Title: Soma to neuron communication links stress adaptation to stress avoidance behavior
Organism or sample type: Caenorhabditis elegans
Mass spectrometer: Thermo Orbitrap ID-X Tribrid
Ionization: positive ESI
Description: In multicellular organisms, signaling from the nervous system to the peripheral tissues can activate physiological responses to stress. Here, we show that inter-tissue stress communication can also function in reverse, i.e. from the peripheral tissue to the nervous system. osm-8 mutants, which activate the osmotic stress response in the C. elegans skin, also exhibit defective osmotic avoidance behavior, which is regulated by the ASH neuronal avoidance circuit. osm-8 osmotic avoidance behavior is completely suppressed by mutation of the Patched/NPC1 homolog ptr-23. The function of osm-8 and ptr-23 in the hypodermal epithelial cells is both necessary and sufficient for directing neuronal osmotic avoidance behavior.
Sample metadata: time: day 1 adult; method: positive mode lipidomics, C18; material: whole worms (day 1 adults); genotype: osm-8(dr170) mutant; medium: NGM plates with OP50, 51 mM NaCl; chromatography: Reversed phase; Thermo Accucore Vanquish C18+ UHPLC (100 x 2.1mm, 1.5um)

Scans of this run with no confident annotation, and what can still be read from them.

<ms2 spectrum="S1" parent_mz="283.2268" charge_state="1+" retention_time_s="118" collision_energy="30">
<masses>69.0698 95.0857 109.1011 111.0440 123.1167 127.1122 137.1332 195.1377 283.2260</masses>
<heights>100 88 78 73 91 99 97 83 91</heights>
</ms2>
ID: Ion formula probably C17H31O3+. The spectrum may be mixed.
Peaks: 69.0698 C5H9+ | 95.0857 C7H11+ | 109.1011 C8H13+ | 111.0440 C6H7O2+ | 123.1167 C9H15+ | 127.1122 C8H15O+ | 137.1332 C10H17+ | 195.1377 C12H19O2+ (loss of C5H12O) | 283.2260 C17H31O3+ precursor
Possible structures for C17H30O3 [M+H]+ (probability): ethyl 10-hydroxy-3,7,11-trimethyldodeca-2,11-dienoate, C=C(C)C(O)CCC(C)CCCC(C)=CC(=O)OCC 0.16 | 1,1-diethoxy-6,10-dimethylundeca-5,9-dien-2-one, CCOC(OCC)C(=O)CCC=C(C)CCC=C(C)C 0.08 | [(4E)-5,9-dimethyldeca-4,8-dienyl] 2-methylpropyl carbonate, CC(C)=CCCC(C)=CCCCOC(=O)OCC(C)C 0.07 | not listed 0.69

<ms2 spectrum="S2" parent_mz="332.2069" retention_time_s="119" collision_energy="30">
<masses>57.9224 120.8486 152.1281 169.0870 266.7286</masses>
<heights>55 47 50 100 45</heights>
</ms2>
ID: Ion formula probably C16H30NO6+. A better scan would help confirm this. Some main peaks are unassigned, so the spectrum may be mixed.

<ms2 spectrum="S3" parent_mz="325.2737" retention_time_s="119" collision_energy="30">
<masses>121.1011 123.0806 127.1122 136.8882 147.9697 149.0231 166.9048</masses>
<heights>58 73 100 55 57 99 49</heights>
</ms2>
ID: Ion formula probably C20H37O3+. A better scan would help confirm this. The spectrum may be mixed.

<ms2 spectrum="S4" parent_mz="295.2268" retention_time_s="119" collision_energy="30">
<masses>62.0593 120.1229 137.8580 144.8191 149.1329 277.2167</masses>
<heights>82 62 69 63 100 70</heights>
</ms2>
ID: Ion formula probably C18H31O3+. The spectrum may be mixed.

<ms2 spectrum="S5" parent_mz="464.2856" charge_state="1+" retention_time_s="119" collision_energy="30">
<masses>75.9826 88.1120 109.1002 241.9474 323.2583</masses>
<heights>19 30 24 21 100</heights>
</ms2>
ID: Fragments with one fitting formula: 88.1120 C5H14N+. Tentative formulas, best first: C22H42NO9+ (score 0.46, explains 53%). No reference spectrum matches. The spectrum may be mixed.

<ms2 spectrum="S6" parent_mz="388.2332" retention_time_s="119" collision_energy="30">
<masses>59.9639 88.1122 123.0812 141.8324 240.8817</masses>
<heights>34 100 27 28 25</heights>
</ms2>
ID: Ion formula probably C19H34NO7+. This ion alone may not settle the call. The spectrum may be mixed.
Peaks: 88.1122 C5H14N+ | 123.0812 C8H11O+

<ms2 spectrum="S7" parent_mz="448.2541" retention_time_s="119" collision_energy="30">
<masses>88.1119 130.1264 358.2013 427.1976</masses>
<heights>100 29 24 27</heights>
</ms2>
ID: The ion is C21H38NO9+. A better scan would help confirm this. The spectrum may be mixed.
Peaks: 88.1119 C5H14N+ | 358.2013 C21H28NO4+ (loss of H10O5)

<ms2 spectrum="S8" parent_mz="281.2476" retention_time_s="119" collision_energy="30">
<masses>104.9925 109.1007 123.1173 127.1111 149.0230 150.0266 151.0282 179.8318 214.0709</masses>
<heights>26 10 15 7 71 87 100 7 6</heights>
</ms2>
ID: Ion formula probably C18H33O2+. A better scan would help confirm this. Some main peaks are unassigned, so the spectrum may be mixed. The spectrum may be mixed.
